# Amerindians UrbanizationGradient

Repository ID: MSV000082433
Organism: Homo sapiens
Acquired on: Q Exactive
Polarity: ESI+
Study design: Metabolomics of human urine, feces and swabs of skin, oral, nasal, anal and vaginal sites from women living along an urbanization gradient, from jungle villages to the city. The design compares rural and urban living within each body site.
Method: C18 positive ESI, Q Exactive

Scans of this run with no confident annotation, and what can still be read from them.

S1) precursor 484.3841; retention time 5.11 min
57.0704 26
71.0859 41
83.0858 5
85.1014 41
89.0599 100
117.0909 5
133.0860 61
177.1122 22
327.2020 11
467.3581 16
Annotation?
Tentatively CCCCCCCCCCOCCOCCOCCOCCOCCOCCOCCO or a related isomer (C24H50O8, [M+NH4]+). Likely class: Organooxygen compounds.
Peaks:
m/z 57.0704 C4H9+
m/z 71.0859 C5H11+
m/z 83.0858 C6H11+
m/z 85.1014 C6H13+
m/z 89.0599 C4H9O2+
m/z 117.0909 C6H13O2+
m/z 133.0860 C6H13O3+
m/z 177.1122 C8H17O4+
m/z 327.2020 C14H31O8+
m/z 467.3581 C24H51O8+ loss of NH3
Ranked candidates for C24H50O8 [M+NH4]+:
CCCCCCCCCCOCCOCCOCCOCCOCCOCCOCCO 67%
none of these 33%

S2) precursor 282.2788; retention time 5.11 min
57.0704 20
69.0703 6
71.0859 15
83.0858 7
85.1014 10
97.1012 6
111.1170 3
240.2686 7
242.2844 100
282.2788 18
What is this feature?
Best ion formula, uncertain: C18H36NO+.
Peaks:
m/z 57.0704 C4H9+
m/z 69.0703 C5H9+
m/z 71.0859 C5H11+
m/z 83.0858 C6H11+
m/z 85.1014 C6H13+
m/z 97.1012 C7H13+
m/z 240.2686 C16H34N+ loss of C2H2O
m/z 282.2788 C18H36NO+ (precursor)
Ranked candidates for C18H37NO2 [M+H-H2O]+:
N-[(2S,3R)-3-hydroxyhexadecan-2-yl]acetamide, CCCCCCCCCCCCCC(O)C(C)NC(C)=O 8%
N-(16-hydroxyhexadecyl)acetamide, CC(=O)NCCCCCCCCCCCCCCCCO 5%
N-(1-hydroxyhexadecan-2-yl)acetamide, CCCCCCCCCCCCCCC(CO)NC(C)=O 3%
none of these 84%

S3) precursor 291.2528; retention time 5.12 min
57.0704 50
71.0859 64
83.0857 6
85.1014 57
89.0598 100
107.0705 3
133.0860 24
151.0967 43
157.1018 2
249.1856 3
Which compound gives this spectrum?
Tentatively 2-[2-(2-decoxyethoxy)ethoxy]ethanol, CCCCCCCCCCOCCOCCOCCO or a related isomer (C16H34O4, [M+H]+). Likely class: Organooxygen compounds.
Peaks:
m/z 57.0704 C4H9+
m/z 71.0859 C5H11+
m/z 83.0857 C6H11+
m/z 85.1014 C6H13+
m/z 151.0967 C6H15O4+
Ranked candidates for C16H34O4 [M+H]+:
2-[2-(2-decoxyethoxy)ethoxy]ethanol, CCCCCCCCCCOCCOCCOCCO 53%
2-[2-(2-decan-2-yloxyethoxy)ethoxy]ethanol, CCCCCCCCC(C)OCCOCCOCCO 4%
none of these 43%

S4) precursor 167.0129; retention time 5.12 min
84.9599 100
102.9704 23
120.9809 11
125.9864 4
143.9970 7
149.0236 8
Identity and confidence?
Likely calcium adduct ion: CaC5H7N2O2+.

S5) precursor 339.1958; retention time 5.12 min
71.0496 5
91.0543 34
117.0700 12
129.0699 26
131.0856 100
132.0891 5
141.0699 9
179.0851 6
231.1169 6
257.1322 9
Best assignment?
Likely formula C22H26O3 ([M+H]+, ion C22H27O3+).
Peaks:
m/z 71.0496 C4H7O+
m/z 91.0543 C7H7+
m/z 117.0700 C9H9+
m/z 129.0699 C10H9+
m/z 131.0856 C10H11+
m/z 141.0699 C11H9+
m/z 179.0851 C14H11+
m/z 257.1322 C20H17+ loss of C2H10O3

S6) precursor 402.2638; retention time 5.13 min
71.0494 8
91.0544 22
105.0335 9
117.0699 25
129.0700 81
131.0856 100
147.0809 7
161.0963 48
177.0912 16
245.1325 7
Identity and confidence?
The ion is C24H36NO4+. A better scan would help confirm this.
Peaks:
m/z 71.0494 C4H7O+
m/z 91.0544 C7H7+
m/z 105.0335 C7H5O+
m/z 117.0699 C9H9+
m/z 129.0700 C10H9+
m/z 131.0856 C10H11+
m/z 147.0809 C10H11O+
m/z 161.0963 C11H13O+
m/z 177.0912 C11H13O2+

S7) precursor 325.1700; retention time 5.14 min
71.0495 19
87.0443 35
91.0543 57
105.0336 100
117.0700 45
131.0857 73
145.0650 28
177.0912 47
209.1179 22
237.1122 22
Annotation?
Fragments with one fitting formula: 131.0857 C10H11+, 117.0700 C9H9+, 91.0543 C7H7+, 87.0443 C4H7O2+, 71.0495 C4H7O+. No confident formula. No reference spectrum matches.

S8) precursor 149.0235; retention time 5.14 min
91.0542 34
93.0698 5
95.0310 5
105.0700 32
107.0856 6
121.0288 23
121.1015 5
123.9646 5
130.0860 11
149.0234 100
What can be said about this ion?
The ion is C8H5O3+.

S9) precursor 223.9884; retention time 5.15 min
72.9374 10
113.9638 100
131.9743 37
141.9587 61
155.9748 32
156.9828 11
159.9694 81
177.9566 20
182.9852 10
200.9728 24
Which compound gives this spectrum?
Reads as inorganic or metal-containing ion.

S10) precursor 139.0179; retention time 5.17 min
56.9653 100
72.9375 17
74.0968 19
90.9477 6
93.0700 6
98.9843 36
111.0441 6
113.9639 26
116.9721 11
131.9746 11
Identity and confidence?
Likely calcium adduct ion: CaC4H7N2O+. A better scan would help confirm this.

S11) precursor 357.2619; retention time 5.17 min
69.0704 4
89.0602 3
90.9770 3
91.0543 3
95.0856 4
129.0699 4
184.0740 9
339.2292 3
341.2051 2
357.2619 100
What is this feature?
Fragments with one fitting formula: 129.0699 C10H9+, 95.0856 C7H11+, 91.0543 C7H7+, 89.0602 C4H9O2+, 69.0704 C5H9+. Tentative formulas, best first: C20H37O5+ (score 0.14, explains 66%). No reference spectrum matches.

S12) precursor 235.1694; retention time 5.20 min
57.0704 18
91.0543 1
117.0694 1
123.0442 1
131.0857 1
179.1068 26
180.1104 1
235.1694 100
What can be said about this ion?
Tentatively 3,5-Ditert-butyl-4-hydroxybenzaldehyde, CC(C)(C)c1cc(C=O)cc(C(C)(C)C)c1O or a related isomer (C15H22O2, [M+H]+).
Peaks:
m/z 57.0704 C4H9+
m/z 123.0442 C7H7O2+
m/z 131.0857 C10H11+
m/z 179.1068 C11H15O2+ loss of C4H8
m/z 235.1694 C15H23O2+ (precursor)
Ranked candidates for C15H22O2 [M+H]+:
3,5-Ditert-butyl-4-hydroxybenzaldehyde, CC(C)(C)c1cc(C=O)cc(C(C)(C)C)c1O 44%
3,5-Di-tert-butylsalicylaldehyde, CC(C)(C)c1cc(C=O)c(O)c(C(C)(C)C)c1 6%
none of these 50%

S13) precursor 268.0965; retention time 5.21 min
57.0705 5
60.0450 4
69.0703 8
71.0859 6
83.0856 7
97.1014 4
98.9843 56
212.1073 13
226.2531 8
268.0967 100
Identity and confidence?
Best ion formula, uncertain: C16H14NO3+. The call may need more than this one scan.

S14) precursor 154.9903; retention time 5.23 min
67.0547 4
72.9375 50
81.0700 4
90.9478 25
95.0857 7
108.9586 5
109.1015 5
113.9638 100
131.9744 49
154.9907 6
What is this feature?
Reads as inorganic or metal-containing ion.

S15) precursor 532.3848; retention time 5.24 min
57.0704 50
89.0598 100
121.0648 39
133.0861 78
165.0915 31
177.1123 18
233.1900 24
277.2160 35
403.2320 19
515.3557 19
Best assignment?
[M+NH4]+ of C28H50O8, probably CC(C)(C)CC(C)(C)c1ccc(OCCOCCOCCOCCOCCOCCOCCO)cc1. Likely class: Benzene and substituted derivatives.
Peaks:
m/z 57.0704 C4H9+ (*C(C)(C)C)
m/z 121.0648 C8H9O+
m/z 165.0915 C10H13O2+
m/z 233.1900 C16H25O+ (*CCOc1ccc(C(C)(C)CC(C)(C)C)cc1)
m/z 277.2160 C18H29O2+ (*CCOCCOc1ccc(C(C)(C)CC(C)(C)C)cc1)
m/z 403.2320 C20H35O8+ (*c1ccc(OCCOCCOCCOCCOCCOCCOCCO)cc1)
m/z 515.3557 C28H51O8+ loss of NH3
Ranked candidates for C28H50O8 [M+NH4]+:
CC(C)(C)CC(C)(C)c1ccc(OCCOCCOCCOCCOCCOCCOCCO)cc1 77%
none of these 23%

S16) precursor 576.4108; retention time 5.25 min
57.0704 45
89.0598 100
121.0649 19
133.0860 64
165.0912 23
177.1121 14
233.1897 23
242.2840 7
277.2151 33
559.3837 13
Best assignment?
Tentatively Anapoe-X-114, CC(C)(C)CC(C)(C)c1ccc(OCCOCCOCCOCCOCCOCCOCCOCCO)cc1 (C30H54O9, [M+NH4]+).
Peaks:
m/z 57.0704 C4H9+
m/z 89.0598 C4H9O2+
m/z 121.0649 C8H9O+
m/z 133.0860 C6H13O3+
m/z 165.0912 C10H13O2+
m/z 177.1121 C8H17O4+
m/z 233.1897 C16H25O+
m/z 242.2840 C16H36N+
m/z 277.2151 C18H29O2+
m/z 559.3837 C30H55O9+ loss of NH3
Ranked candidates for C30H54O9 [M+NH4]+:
Anapoe-X-114, CC(C)(C)CC(C)(C)c1ccc(OCCOCCOCCOCCOCCOCCOCCOCCO)cc1 53%
CCCCCCCCc1ccc(OCCOCCOCCOCCOCCOCCOCCOCCO)cc1 11%
none of these 36%

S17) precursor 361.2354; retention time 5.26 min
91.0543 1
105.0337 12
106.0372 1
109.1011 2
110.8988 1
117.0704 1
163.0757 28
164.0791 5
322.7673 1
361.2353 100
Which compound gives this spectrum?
Best ion formula, uncertain: C20H34NaO4+.
Peaks:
m/z 105.0337 C7H5O+
m/z 109.1011 C8H13+
m/z 163.0757 C10H11O2+
m/z 361.2353 C20H34NaO4+ (precursor)

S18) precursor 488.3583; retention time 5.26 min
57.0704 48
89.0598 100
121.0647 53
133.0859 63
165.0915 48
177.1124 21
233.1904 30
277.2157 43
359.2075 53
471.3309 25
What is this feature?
[M+NH4]+ of C26H46O7, probably CC(C)(C)CC(C)(C)c1ccc(OCCOCCOCCOCCOCCOCCO)cc1. Likely class: Benzene and substituted derivatives.
Peaks:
m/z 57.0704 C4H9+ (*C(C)(C)C)
m/z 121.0647 C8H9O+
m/z 165.0915 C10H13O2+
m/z 233.1904 C16H25O+ (*CCOc1ccc(C(C)(C)CC(C)(C)C)cc1)
m/z 359.2075 C18H31O7+ (*c1ccc(OCCOCCOCCOCCOCCOCCO)cc1)
m/z 471.3309 C26H47O7+ loss of NH3
Ranked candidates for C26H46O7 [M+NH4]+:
CC(C)(C)CC(C)(C)c1ccc(OCCOCCOCCOCCOCCOCCO)cc1 78%
none of these 22%

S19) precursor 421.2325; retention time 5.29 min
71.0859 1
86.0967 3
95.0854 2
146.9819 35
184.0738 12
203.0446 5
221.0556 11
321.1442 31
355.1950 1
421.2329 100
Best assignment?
Tentative formulas, best first: C18H39NaO7P+ (score 0.62, explains 88%). Top candidate: [M+Na]+ of C18H39O7P. If C18H39NaO7P+: fragments: 321.1442 C12H27NaO6P+, 221.0556 C6H15NaO5P+, 203.0446 C6H13NaO4P+, 146.9819 C2H5NaO4P+, 95.0854 C7H11+. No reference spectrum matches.

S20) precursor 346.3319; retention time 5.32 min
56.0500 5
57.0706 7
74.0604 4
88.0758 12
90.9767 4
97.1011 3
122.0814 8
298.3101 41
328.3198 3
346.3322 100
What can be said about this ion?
Tentatively N,N-bis(2-hydroxyethyl)hexadecan-1-amine oxide, CCCCCCCCCCCCCCCC[N+]([O-])(CCO)CCO or a related isomer (C20H43NO3, [M+H]+). Likely class: Organonitrogen compounds.
Peaks:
m/z 56.0500 C3H6N+
m/z 57.0706 C4H9+
m/z 74.0604 C3H8NO+
m/z 88.0758 C4H10NO+
m/z 97.1011 C7H13+
m/z 122.0814 C4H12NO3+
m/z 298.3101 C19H40NO+ loss of CH4O2
m/z 328.3198 C20H42NO2+ loss of H2O
m/z 346.3322 C20H44NO3+ (precursor)
Ranked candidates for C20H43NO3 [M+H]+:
N,N-bis(2-hydroxyethyl)hexadecan-1-amine oxide, CCCCCCCCCCCCCCCC[N+]([O-])(CCO)CCO 59%
none of these 41%

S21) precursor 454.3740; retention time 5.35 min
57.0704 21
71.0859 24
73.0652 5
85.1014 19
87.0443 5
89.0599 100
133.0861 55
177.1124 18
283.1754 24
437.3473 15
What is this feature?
Tentatively CCCCCCCCCCCOCCOCCOCCOCCOCCOCCO or a related isomer (C23H48O7, [M+NH4]+). Likely class: Organooxygen compounds.
Peaks:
m/z 57.0704 C4H9+
m/z 71.0859 C5H11+
m/z 73.0652 C4H9O+
m/z 85.1014 C6H13+
m/z 87.0443 C4H7O2+
m/z 89.0599 C4H9O2+
m/z 133.0861 C6H13O3+
m/z 177.1124 C8H17O4+
m/z 283.1754 C12H27O7+
m/z 437.3473 C23H49O7+ loss of NH3
Ranked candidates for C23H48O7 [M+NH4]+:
CCCCCCCCCCCOCCOCCOCCOCCOCCOCCO 67%
none of these 33%

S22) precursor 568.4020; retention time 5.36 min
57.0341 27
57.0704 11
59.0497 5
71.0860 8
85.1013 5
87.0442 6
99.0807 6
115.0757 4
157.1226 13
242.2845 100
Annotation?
Best ion formula, uncertain: C32H56NO7+. The selected precursor is its M+2 isotope peak.

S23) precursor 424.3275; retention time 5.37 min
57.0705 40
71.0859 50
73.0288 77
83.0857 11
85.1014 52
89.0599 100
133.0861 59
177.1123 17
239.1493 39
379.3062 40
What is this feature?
Likely formula C21H42O7 ([M+NH4]+, ion C21H46NO7+). Likely class: Carboxylic acids and derivatives.
Peaks:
m/z 57.0705 C4H9+
m/z 71.0859 C5H11+
m/z 73.0288 C3H5O2+
m/z 83.0857 C6H11+
m/z 85.1014 C6H13+
m/z 89.0599 C4H9O2+
m/z 133.0861 C6H13O3+
m/z 177.1123 C8H17O4+
m/z 239.1493 C10H23O6+
m/z 379.3062 C20H43O6+ loss of CH3NO
Ranked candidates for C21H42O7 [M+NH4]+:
CCCCCCCCCCOCCOCCOCCOCCOCCOC=O (in silico) 17%
none of these 83%

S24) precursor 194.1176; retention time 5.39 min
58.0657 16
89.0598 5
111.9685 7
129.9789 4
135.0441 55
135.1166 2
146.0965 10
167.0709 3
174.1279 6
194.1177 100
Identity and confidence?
Tentatively (4-carboxyphenyl)methyl-trimethylazanium, C[N+](C)(C)Cc1ccc(C(=O)O)cc1 (C11H16NO2, [M]+).
Peaks:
m/z 58.0657 C3H8N+
m/z 135.0441 C8H7O2+ loss of C3H9N
m/z 146.0965 C10H12N+ loss of CH4O2
m/z 194.1177 C11H16NO2+ (precursor)
Ranked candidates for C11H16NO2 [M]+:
(4-carboxyphenyl)methyl-trimethylazanium, C[N+](C)(C)Cc1ccc(C(=O)O)cc1 54%
(3-carboxyphenyl)methyl-trimethylazanium, C[N+](C)(C)Cc1cccc(C(=O)O)c1 6%
none of these 40%

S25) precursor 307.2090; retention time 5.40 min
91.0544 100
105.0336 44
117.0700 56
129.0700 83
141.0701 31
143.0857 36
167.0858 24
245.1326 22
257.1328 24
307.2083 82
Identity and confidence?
Fragments with one fitting formula: 117.0700 C9H9+, 91.0544 C7H7+. Tentative formulas, best first: C19H31OS+ (score 0.27, explains 65%). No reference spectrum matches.

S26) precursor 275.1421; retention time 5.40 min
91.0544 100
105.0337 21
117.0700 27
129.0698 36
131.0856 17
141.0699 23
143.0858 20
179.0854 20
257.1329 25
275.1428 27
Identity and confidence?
Likely formula C20H18O ([M+H]+, ion C20H19O+).
Peaks:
m/z 91.0544 C7H7+
m/z 105.0337 C7H5O+
m/z 117.0700 C9H9+
m/z 129.0698 C10H9+
m/z 131.0856 C10H11+
m/z 141.0699 C11H9+
m/z 143.0858 C11H11+
m/z 179.0854 C14H11+ loss of C6H8O
m/z 257.1329 C20H17+ loss of H2O
m/z 275.1428 C20H19O+ (precursor)

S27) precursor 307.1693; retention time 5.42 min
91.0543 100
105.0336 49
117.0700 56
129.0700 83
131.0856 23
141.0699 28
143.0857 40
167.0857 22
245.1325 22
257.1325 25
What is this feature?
Likely formula C21H22O2 ([M+H]+, ion C21H23O2+).
Peaks:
m/z 91.0543 C7H7+
m/z 105.0336 C7H5O+
m/z 117.0700 C9H9+
m/z 129.0700 C10H9+
m/z 131.0856 C10H11+
m/z 141.0699 C11H9+
m/z 143.0857 C11H11+
m/z 167.0857 C13H11+
m/z 245.1325 C19H17+ loss of C2H6O2
m/z 257.1325 C20H17+ loss of CH6O2

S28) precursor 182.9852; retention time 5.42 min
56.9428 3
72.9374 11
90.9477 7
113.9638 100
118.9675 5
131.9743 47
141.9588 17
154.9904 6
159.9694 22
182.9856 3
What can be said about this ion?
Reads as inorganic or metal-containing ion.

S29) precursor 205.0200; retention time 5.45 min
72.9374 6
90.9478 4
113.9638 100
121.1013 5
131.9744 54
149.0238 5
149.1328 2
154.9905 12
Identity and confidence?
Reads as inorganic or metal-containing ion.

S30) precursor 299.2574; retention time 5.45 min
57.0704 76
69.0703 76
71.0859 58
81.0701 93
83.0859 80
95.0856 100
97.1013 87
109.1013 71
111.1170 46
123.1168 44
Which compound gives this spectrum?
Likely formula C18H34O3 ([M+H]+, ion C18H35O3+). Likely class: Fatty Acyls.
Peaks:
m/z 57.0704 C4H9+
m/z 69.0703 C5H9+
m/z 71.0859 C5H11+
m/z 81.0701 C6H9+
m/z 83.0859 C6H11+
m/z 95.0856 C7H11+
m/z 97.1013 C7H13+
m/z 109.1013 C8H13+
m/z 111.1170 C8H15+
m/z 123.1168 C9H15+
Ranked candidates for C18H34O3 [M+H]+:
9-Oxooctadecanoic acid, CCCCCCCCCC(=O)CCCCCCCC(=O)O 46%
10-Oxooctadecanoic acid, CCCCCCCCC(=O)CCCCCCCCC(=O)O 5%
FA 18:1+1O, CCCCCCCCC1OC1CCCCCCCC(=O)O 4%
none of these 45%

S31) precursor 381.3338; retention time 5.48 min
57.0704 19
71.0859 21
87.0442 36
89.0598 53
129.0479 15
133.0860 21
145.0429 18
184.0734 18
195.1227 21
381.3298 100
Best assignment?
Fragments with one fitting formula: 89.0598 C4H9O2+, 87.0442 C4H7O2+, 71.0859 C5H11+, 57.0704 C4H9+. No confident formula. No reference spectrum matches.

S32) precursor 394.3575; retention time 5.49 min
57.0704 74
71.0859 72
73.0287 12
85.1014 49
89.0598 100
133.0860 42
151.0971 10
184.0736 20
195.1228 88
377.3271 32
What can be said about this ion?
Fragments with one fitting formula: 89.0598 C4H9O2+, 85.1014 C6H13+, 73.0287 C3H5O2+, 71.0859 C5H11+, 57.0704 C4H9+. No confident formula. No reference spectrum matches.

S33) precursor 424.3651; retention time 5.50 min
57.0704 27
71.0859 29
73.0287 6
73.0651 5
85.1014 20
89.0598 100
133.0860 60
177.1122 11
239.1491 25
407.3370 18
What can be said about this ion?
Tentatively Laureth-5, CCCCCCCCCCCCOCCOCCOCCOCCOCCO or a related isomer (C22H46O6, [M+NH4]+). Likely class: Organooxygen compounds.
Peaks:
m/z 57.0704 C4H9+
m/z 71.0859 C5H11+
m/z 73.0287 C3H5O2+
m/z 73.0651 C4H9O+
m/z 85.1014 C6H13+
m/z 239.1491 C10H23O6+
m/z 407.3370 C22H47O6+ loss of NH3
Ranked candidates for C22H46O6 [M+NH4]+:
Laureth-5, CCCCCCCCCCCCOCCOCCOCCOCCOCCO 69%
CCCCCC(C)CCCCCOCCOCCOCCOCCOCCO 7%
CCCCCCCCC(C)CCOCCOCCOCCOCCOCCO 6%
CCCCCCC(C)CCCCOCCOCCOCCOCCOCCO 3%
none of these 15%

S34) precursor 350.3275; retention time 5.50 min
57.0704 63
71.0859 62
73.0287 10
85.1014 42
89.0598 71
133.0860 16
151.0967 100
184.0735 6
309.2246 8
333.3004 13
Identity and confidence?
Tentatively 2-[2-(2-tridecoxyethoxy)ethoxy]ethanol, CCCCCCCCCCCCCOCCOCCOCCO or a related isomer (C19H40O4, [M+NH4]+). Likely class: Organooxygen compounds.
Peaks:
m/z 57.0704 C4H9+
m/z 71.0859 C5H11+
m/z 73.0287 C3H5O2+
m/z 85.1014 C6H13+
m/z 151.0967 C6H15O4+
m/z 333.3004 C19H41O4+ loss of NH3
Ranked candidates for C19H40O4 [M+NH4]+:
2-[2-(2-tridecoxyethoxy)ethoxy]ethanol, CCCCCCCCCCCCCOCCOCCOCCO 58%
2-[2-[2-(11-methyldodecoxy)ethoxy]ethoxy]ethanol, CC(C)CCCCCCCCCCOCCOCCOCCO 7%
none of these 35%
